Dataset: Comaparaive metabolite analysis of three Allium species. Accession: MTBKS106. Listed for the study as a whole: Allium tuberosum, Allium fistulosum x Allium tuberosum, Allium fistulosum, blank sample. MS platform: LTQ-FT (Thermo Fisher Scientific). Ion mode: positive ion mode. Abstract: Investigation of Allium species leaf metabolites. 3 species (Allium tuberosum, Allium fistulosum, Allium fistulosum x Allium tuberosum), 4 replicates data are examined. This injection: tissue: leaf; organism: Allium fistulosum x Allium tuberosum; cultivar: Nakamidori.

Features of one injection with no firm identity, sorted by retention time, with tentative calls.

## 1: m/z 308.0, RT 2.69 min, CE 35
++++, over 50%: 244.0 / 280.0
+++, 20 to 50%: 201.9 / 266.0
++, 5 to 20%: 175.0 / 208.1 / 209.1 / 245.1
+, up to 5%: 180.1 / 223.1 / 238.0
Reads as inorganic or metal-containing ion. This scan alone may not settle the call. Confidence 0.78.

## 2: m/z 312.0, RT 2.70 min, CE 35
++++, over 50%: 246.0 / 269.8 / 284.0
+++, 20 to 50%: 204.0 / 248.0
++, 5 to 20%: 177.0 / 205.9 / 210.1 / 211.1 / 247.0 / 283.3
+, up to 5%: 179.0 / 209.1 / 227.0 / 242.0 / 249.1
Reads as inorganic or metal-containing ion. This scan alone may not settle the call. Confidence 0.78.

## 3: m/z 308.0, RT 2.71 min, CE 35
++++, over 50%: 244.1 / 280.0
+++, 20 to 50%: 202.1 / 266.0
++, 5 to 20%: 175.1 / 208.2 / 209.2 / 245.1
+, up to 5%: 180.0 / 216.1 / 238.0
Reads as inorganic or metal-containing ion. This scan alone may not settle the call. Confidence 0.78.

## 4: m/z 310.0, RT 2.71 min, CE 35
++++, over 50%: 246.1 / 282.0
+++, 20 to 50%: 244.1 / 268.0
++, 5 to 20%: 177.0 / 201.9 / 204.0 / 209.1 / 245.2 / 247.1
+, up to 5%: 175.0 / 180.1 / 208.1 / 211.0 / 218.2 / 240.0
Reads as inorganic or metal-containing ion. This scan alone may not settle the call. Confidence 0.78.

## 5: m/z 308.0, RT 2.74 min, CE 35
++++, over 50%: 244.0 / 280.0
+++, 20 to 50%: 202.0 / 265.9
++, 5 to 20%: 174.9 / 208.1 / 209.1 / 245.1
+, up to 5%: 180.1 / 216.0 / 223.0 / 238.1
Reads as inorganic or metal-containing ion. This scan alone may not settle the call. Confidence 0.78.

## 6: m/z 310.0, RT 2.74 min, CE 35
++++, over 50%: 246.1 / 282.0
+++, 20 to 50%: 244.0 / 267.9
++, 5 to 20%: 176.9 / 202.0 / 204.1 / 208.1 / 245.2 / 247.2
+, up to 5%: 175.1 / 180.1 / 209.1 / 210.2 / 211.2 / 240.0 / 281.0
Reads as inorganic or metal-containing ion. This scan alone may not settle the call. Confidence 0.78.

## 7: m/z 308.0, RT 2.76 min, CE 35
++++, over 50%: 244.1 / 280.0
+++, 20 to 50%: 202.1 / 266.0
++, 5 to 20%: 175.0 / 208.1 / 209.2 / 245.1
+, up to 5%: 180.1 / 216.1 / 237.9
Reads as inorganic or metal-containing ion. This scan alone may not settle the call. Confidence 0.78.

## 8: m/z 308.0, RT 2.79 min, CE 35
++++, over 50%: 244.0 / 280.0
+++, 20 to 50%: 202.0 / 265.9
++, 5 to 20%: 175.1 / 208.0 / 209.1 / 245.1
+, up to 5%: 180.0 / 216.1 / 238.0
Reads as inorganic or metal-containing ion. This scan alone may not settle the call. Confidence 0.78.

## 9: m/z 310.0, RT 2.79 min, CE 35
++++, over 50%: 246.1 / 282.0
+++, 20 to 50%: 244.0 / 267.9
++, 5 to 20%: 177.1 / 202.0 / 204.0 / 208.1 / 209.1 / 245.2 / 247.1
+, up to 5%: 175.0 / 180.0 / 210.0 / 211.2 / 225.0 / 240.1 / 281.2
Reads as inorganic or metal-containing ion. This scan alone may not settle the call. Confidence 0.78.

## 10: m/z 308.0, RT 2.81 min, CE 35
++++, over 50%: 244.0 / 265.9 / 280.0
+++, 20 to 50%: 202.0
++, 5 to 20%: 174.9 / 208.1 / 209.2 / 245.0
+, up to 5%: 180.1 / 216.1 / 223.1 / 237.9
Reads as inorganic or metal-containing ion. This scan alone may not settle the call. Confidence 0.78.

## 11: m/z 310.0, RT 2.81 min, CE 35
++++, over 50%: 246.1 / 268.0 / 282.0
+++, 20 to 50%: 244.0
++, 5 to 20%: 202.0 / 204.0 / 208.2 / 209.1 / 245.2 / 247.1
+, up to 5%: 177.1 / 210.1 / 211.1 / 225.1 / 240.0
Reads as inorganic or metal-containing ion. This scan alone may not settle the call. Confidence 0.78.

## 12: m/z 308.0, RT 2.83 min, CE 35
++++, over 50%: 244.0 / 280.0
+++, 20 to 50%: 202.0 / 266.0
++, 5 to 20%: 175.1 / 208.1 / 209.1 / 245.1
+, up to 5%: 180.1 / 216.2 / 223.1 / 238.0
Reads as inorganic or metal-containing ion. This scan alone may not settle the call. Confidence 0.78.

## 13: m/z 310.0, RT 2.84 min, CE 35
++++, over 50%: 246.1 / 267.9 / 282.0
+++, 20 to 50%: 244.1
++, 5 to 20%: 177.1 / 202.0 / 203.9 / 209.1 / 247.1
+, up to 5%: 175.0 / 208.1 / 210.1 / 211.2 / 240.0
Reads as inorganic or metal-containing ion. This scan alone may not settle the call. Confidence 0.78.

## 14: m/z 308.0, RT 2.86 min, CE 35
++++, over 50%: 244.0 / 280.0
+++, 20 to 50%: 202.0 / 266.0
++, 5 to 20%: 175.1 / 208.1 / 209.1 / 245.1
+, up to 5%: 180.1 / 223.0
Reads as inorganic or metal-containing ion. This scan alone may not settle the call. Confidence 0.78.

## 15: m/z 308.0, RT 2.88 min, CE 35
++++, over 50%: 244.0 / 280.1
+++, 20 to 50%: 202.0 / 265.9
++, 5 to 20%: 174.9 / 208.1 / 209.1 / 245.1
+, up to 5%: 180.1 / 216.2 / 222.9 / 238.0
Reads as inorganic or metal-containing ion. This scan alone may not settle the call. Confidence 0.78.
